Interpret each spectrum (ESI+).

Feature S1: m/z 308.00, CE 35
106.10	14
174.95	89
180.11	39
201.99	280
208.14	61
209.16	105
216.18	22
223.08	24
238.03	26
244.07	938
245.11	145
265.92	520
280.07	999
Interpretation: Reads as inorganic or metal-containing ion. A better scan would help confirm this. Estimated probability 0.78. Eluted at 56.7 min.

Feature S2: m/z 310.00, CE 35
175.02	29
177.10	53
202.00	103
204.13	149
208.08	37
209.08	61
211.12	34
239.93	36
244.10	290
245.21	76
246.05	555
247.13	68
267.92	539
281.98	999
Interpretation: Reads as inorganic or metal-containing ion. Estimated probability 0.80. Eluted at 56.7 min.

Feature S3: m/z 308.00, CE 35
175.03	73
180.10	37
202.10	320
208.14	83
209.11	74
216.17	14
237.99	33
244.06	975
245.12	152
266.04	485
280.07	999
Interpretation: Reads as inorganic or metal-containing ion. A better scan would help confirm this. Estimated probability 0.78. Eluted at 56.7 min.

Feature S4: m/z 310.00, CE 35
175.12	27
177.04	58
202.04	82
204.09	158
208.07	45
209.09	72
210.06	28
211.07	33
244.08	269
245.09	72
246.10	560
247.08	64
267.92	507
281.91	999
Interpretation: Reads as inorganic or metal-containing ion. A better scan would help confirm this. Estimated probability 0.78. Eluted at 56.7 min.

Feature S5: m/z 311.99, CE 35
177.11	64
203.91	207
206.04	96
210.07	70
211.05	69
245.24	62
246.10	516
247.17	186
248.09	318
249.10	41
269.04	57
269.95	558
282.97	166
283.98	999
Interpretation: Reads as inorganic or metal-containing ion. A better scan would help confirm this. Estimated probability 0.78. Eluted at 56.7 min.

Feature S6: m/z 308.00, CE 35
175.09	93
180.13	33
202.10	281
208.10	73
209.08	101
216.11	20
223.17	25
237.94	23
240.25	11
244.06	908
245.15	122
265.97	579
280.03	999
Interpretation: Reads as inorganic or metal-containing ion. A better scan would help confirm this. Estimated probability 0.78. Eluted at 56.8 min.

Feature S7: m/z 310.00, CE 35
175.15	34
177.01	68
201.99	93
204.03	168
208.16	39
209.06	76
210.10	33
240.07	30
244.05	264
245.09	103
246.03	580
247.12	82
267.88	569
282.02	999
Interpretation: Reads as inorganic or metal-containing ion. A better scan would help confirm this. Estimated probability 0.78. Eluted at 56.8 min.

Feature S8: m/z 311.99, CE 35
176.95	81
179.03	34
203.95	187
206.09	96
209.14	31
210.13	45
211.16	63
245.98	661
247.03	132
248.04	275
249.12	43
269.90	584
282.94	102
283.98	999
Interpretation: Reads as inorganic or metal-containing ion. A better scan would help confirm this. Estimated probability 0.78. Eluted at 56.8 min.

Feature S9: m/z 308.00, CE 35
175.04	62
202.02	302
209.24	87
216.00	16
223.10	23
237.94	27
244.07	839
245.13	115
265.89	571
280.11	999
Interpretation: Reads as inorganic or metal-containing ion. A better scan would help confirm this. Estimated probability 0.78. Eluted at 56.8 min.

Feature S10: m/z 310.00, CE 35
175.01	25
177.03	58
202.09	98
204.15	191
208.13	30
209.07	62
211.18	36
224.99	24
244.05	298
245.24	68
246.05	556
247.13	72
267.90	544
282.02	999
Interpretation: Reads as inorganic or metal-containing ion. A better scan would help confirm this. Estimated probability 0.78. Eluted at 56.8 min.

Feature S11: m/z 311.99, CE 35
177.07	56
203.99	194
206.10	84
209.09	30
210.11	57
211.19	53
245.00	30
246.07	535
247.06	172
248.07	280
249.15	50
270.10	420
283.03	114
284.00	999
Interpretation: Reads as inorganic or metal-containing ion. A better scan would help confirm this. Estimated probability 0.78. Eluted at 56.8 min.

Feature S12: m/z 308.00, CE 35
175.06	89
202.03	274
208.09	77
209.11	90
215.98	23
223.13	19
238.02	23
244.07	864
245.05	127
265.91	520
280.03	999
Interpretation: Reads as inorganic or metal-containing ion. A better scan would help confirm this. Estimated probability 0.78. Eluted at 56.8 min.

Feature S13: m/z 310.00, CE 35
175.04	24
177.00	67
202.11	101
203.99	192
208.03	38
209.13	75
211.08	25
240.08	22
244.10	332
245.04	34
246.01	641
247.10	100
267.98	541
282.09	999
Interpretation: Reads as inorganic or metal-containing ion. A better scan would help confirm this. Estimated probability 0.78. Eluted at 56.8 min.

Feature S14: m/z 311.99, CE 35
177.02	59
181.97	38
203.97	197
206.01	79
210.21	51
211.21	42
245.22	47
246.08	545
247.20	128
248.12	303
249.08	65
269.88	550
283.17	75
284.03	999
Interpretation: Reads as metal adduct ion. A better scan would help confirm this. Estimated probability 0.69. Eluted at 56.8 min.

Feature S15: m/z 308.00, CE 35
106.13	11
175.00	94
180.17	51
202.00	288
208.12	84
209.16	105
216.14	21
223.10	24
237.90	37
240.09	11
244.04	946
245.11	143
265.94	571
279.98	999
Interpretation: Reads as inorganic or metal-containing ion. A better scan would help confirm this. Estimated probability 0.78. Eluted at 56.8 min.

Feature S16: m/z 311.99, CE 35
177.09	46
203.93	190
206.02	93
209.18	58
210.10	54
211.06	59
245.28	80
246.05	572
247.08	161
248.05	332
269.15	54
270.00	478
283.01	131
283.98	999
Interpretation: Reads as metal adduct ion. A better scan would help confirm this. Estimated probability 0.69. Eluted at 56.8 min.

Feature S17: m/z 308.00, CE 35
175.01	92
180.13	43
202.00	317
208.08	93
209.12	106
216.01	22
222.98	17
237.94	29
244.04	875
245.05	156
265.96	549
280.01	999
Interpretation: Reads as inorganic or metal-containing ion. A better scan would help confirm this. Estimated probability 0.78. Eluted at 56.9 min.

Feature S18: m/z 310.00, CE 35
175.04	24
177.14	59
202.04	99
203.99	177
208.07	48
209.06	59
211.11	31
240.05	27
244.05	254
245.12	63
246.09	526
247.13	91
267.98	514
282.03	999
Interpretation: Reads as inorganic or metal-containing ion. A better scan would help confirm this. Estimated probability 0.78. Eluted at 56.9 min.

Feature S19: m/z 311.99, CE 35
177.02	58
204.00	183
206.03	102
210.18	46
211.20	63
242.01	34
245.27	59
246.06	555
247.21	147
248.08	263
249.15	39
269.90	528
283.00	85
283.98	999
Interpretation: Reads as inorganic or metal-containing ion. A better scan would help confirm this. Estimated probability 0.78. Eluted at 56.9 min.

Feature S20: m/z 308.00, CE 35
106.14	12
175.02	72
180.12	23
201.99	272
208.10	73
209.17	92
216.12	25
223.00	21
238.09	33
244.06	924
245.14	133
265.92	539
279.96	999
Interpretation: Reads as inorganic or metal-containing ion. A better scan would help confirm this. Estimated probability 0.78. Eluted at 56.9 min.

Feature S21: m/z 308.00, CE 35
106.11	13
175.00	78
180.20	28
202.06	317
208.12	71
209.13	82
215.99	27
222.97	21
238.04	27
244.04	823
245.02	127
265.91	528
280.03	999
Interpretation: Reads as inorganic or metal-containing ion. A better scan would help confirm this. Estimated probability 0.78. Eluted at 56.9 min.

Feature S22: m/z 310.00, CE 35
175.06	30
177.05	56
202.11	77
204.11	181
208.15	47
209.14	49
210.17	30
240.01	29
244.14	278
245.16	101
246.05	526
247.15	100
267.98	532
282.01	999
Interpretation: Reads as inorganic or metal-containing ion. A better scan would help confirm this. Estimated probability 0.78. Eluted at 56.9 min.

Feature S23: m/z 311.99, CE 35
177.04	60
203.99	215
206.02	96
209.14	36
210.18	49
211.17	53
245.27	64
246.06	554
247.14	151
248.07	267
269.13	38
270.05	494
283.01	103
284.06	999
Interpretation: Reads as inorganic or metal-containing ion. A better scan would help confirm this. Estimated probability 0.78. Eluted at 56.9 min.

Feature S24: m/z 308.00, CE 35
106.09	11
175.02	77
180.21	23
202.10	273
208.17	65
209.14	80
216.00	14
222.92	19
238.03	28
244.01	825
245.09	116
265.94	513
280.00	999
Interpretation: Reads as inorganic or metal-containing ion. A better scan would help confirm this. Estimated probability 0.78. Eluted at 56.9 min.

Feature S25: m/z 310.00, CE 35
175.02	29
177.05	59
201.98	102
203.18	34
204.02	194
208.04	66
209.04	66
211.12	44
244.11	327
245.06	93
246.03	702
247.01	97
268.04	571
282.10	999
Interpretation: Reads as inorganic or metal-containing ion. A better scan would help confirm this. Estimated probability 0.78. Eluted at 56.9 min.

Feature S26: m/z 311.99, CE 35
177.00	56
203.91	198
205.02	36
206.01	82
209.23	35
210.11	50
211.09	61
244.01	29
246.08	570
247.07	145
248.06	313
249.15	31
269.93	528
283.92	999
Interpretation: Reads as metal adduct ion. A better scan would help confirm this. Estimated probability 0.69. Eluted at 56.9 min.

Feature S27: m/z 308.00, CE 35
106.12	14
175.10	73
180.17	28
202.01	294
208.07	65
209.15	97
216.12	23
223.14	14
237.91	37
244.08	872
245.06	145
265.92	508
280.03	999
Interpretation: Reads as inorganic or metal-containing ion. A better scan would help confirm this. Estimated probability 0.78. Eluted at 57.0 min.

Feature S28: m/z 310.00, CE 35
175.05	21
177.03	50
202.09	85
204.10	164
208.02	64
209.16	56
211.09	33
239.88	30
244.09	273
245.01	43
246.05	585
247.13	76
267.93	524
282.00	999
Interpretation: Reads as inorganic or metal-containing ion. A better scan would help confirm this. Estimated probability 0.78. Eluted at 57.0 min.

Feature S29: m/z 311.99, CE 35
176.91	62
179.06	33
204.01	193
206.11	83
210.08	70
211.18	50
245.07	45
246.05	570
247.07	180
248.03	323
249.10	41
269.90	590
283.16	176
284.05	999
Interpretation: Reads as inorganic or metal-containing ion. A better scan would help confirm this. Estimated probability 0.78. Eluted at 57.0 min.

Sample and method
Species named by the depositors: Brassica oleracea var. capitata
MS platform: LTQ-FT (Thermo Fisher Scientific)
Sample metadata: organism: Brassica oleracea var. capitata; tissue: leaf; cultivar: Satsukiou
Study: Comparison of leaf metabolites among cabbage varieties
